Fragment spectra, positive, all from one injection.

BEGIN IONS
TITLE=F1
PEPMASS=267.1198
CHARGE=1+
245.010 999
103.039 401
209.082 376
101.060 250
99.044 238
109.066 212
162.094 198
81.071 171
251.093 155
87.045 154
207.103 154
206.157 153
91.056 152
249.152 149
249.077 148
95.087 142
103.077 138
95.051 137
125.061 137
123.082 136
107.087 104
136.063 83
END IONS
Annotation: Fragments with one fitting formula: 107.087 C8H11+, 103.039 C4H7O3+, 101.060 C5H9O2+, 99.044 C5H7O2+. It comes off at 1.3 min.

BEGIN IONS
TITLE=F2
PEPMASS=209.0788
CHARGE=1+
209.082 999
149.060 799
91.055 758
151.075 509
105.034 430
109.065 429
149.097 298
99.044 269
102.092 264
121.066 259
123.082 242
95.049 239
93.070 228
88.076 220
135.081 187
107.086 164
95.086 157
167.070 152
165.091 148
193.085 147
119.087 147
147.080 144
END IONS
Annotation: Fragments with one fitting formula: 109.065 C7H9O+, 107.086 C8H11+, 102.092 C5H12NO+, 99.044 C5H7O2+, 95.086 C7H11+, 95.049 C6H7O+, 93.070 C7H9+, 88.076 C4H10NO+. It comes off at 1.3 min.

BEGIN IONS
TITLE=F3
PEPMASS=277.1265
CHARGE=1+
259.115 999 C10H20NaO6+ loss of H2O
277.126 915 precursor
260.118 145
236.149 121
87.044 91 C4H7O2+ loss of C6H15NaO5
86.061 89
149.025 48
89.060 44 C4H9O2+ loss of C6H13NaO5
103.039 31
261.077 28
195.126 26
85.041 24
99.046 22
131.072 21
END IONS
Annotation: Likely formula C10H22O7 ([M+Na]+, ion C10H22NaO7+). It comes off at 1.3 min.

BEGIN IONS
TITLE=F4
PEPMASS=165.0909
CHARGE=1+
123.081 999 C8H11O+ loss of C2H2O
84.960 114
124.084 114
109.065 107 C7H9O+ loss of C3H4O
107.086 99 C8H11+ loss of C2H2O2
165.091 97 precursor
95.086 88 C7H11+ loss of C3H2O2
148.112 74
93.070 59 C7H9+ loss of C3H4O2
119.086 59 C9H11+ loss of CH2O2
147.080 58 C10H11O+ loss of H2O
141.979 57
81.070 46 C6H9+ loss of C4H4O2
149.060 42 C9H9O2+ loss of CH4
85.065 40 C5H9O+ loss of C5H4O
121.101 40 C9H13+ loss of CO2
149.096 39
121.065 39
79.055 35
137.096 34
91.055 34
105.070 32
END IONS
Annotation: Likely formula C10H12O2 ([M+H]+, ion C10H13O2+). It comes off at 1.3 min.

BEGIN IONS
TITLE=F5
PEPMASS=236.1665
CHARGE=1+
236.165 999 precursor
91.055 875 C7H7+ loss of C7H15NO2
87.045 426 C4H7O2+ loss of C10H15N
144.102 228 C7H14NO2+ loss of C7H8
86.061 126 C4H8NO+ loss of C10H14O
101.060 112 C5H9O2+ loss of C9H13N
136.112 79 C9H14N+ loss of C5H8O2
95.050 59 C6H7O+ loss of C8H15NO
92.058 58
220.169 52
131.070 51
213.922 43
146.117 42 C7H16NO2+ loss of C7H6
128.107 38 C7H14NO+ loss of C7H8O
130.123 37 C7H16NO+ loss of C7H6O
89.060 31
84.081 31
99.044 28
219.101 25
85.065 25
109.065 24
206.154 22
END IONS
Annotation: Likely formula C14H21NO2 ([M+H]+, ion C14H22NO2+). It comes off at 1.3 min.

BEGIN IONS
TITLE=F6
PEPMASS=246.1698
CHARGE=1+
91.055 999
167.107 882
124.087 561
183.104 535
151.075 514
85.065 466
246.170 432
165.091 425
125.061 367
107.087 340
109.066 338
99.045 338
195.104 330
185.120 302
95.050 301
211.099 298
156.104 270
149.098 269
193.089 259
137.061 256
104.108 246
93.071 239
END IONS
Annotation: Ion formula probably C12H24NO4+. It comes off at 1.3 min.

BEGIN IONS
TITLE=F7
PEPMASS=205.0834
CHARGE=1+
205.083 999 precursor
147.042 917 C7H8NaO2+ loss of C3H6O
91.055 376 C7H7+ loss of C3H7NaO3
188.070 286
149.098 279
178.050 183
146.060 179
123.080 113 C8H11O+ loss of C2H3NaO2
107.087 97
148.047 92
99.044 88 C5H7O2+ loss of C5H7NaO
161.096 87
95.051 76
105.071 74
147.082 74
109.066 71
151.077 69
81.071 68
93.071 67
189.130 60
119.087 57
135.082 55
END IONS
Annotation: Ion formula probably C10H14NaO3+. A better scan would help confirm this. It comes off at 1.3 min.

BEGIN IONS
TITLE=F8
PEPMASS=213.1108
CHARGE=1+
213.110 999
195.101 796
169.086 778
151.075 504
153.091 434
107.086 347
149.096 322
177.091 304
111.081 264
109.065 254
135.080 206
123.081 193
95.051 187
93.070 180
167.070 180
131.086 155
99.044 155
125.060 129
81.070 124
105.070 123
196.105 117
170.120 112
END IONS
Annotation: Losses from the precursor: H2O to 195.101, 2 H2O to 177.091, C2H4O2 to 153.091, CH2O2 + H2O to 149.096. Fragments with one fitting formula: 111.081 C7H11O+, 109.065 C7H9O+, 107.086 C8H11+, 105.070 C8H9+, 99.044 C5H7O2+, 93.070 C7H9+, 81.070 C6H9+. It comes off at 1.3 min.

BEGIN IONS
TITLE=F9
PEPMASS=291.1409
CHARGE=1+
259.115 999 C10H20NaO6+ loss of CH4O
291.141 589 precursor
260.118 130
139.039 112 C7H7O3+ loss of C4H17NaO4
123.044 63 C7H7O2+ loss of C4H17NaO5
165.055 22
END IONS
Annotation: Ion formula probably C11H24NaO7+. Another ion of the same compound would help confirm this. It comes off at 1.3 min.

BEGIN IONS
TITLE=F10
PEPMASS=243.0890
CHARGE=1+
155.070 999 C8H11O3+ loss of C3H4O3
181.049 651 C9H9O4+ loss of C2H6O2
129.030 645
140.047 582 C7H8O3+•
207.065 295 C11H11O4+ loss of 2 H2O
193.049 264 C10H9O4+ loss of CH6O2
95.050 228 C6H7O+ loss of C5H8O5
165.054 210 C9H9O3+ loss of C2H6O3
123.044 204 C7H7O2+ loss of C4H8O4
225.076 203 C11H13O5+ loss of H2O
137.060 195 C8H9O2+ loss of C3H6O4
158.056 193
102.092 171
193.138 168
195.065 143 C10H11O4+ loss of CH4O2
109.065 137 C7H9O+ loss of C4H6O5
179.070 131 C10H11O3+ loss of CH2O2 + H2O
197.081 127 C10H13O4+ loss of CH2O2
243.091 120
180.042 113 C9H8O4+•
149.096 98
156.076 98
END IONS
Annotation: Likely formula C11H14O6 ([M+H]+, ion C11H15O6+). It comes off at 1.4 min.

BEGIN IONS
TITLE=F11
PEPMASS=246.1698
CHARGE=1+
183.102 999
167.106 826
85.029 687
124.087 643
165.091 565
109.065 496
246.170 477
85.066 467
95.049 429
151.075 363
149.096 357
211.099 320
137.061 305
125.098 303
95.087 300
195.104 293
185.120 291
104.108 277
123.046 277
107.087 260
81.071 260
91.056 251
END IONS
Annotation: Likely formula C12H20O4 ([M+NH4]+, ion C12H24NO4+). It comes off at 1.4 min.

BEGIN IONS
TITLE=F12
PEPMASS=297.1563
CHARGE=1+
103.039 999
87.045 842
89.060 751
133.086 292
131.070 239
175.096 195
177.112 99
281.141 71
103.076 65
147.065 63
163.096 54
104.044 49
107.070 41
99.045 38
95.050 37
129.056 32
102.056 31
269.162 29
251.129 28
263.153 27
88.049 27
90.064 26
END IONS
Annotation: Probably not a sample metabolite as such: magnesium adduct ion, MgC17H23NO2+. It comes off at 1.4 min.

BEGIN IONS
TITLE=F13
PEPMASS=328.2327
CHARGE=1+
283.175 999 C12H27O7+ loss of C2H7N
89.060 762 C4H9O2+
133.086 627
177.112 233 C8H17O4+ loss of C6H17NO3
284.178 170
328.232 88 precursor
239.149 50 C10H23O6+ loss of C4H11NO
134.089 47
195.123 46 C8H19O5+ loss of C6H15NO2
90.063 40
178.115 26
87.045 23
285.181 21
END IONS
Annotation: Tentatively CCOCCOCCOCCOCCOCCOCCO (C14H30O7, [M+NH4]+). It comes off at 1.4 min.
Chance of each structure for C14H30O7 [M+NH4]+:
  CCOCCOCCOCCOCCOCCOCCO: 0.62
  none of these: 0.38

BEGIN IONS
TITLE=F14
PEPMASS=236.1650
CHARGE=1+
236.164 999 precursor
91.055 822 C7H7+ loss of C7H15NO2
87.045 313 C4H7O2+ loss of C10H15N
144.102 240 C7H14NO2+ loss of C7H8
101.060 84 C5H9O2+ loss of C9H13N
190.122 73 C12H16NO+ loss of C2H6O
95.049 60 C6H7O+ loss of C8H15NO
92.058 59
136.112 54 C9H14N+ loss of C5H8O2
122.060 30
131.071 29
220.169 26
213.923 24
86.061 24
89.060 22
99.045 20
219.101 19
125.060 18
109.065 18
128.107 17
146.117 17
85.065 17
END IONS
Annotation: Likely formula C14H21NO2 ([M+H]+, ion C14H22NO2+). It comes off at 1.4 min.

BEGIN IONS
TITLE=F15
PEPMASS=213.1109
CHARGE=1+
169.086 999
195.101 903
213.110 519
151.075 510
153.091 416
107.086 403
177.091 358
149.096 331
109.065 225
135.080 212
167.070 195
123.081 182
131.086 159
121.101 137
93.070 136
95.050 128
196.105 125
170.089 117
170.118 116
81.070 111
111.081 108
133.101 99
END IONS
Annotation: Losses from the precursor: H2O to 195.101, 2 H2O to 177.091, C2H4O2 to 153.091, CH2O2 + H2O to 149.096. Fragments with one fitting formula: 121.101 C9H13+, 111.081 C7H11O+, 109.065 C7H9O+, 107.086 C8H11+, 95.050 C6H7O+, 93.070 C7H9+, 81.070 C6H9+. It comes off at 1.4 min.

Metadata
Listed for the study as a whole: Homo sapiens, environmental samples
Acquired on: Orbitrap (Q-Exactive)
Study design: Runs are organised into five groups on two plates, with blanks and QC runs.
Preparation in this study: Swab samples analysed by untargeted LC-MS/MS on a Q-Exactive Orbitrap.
Material: swab
Accession: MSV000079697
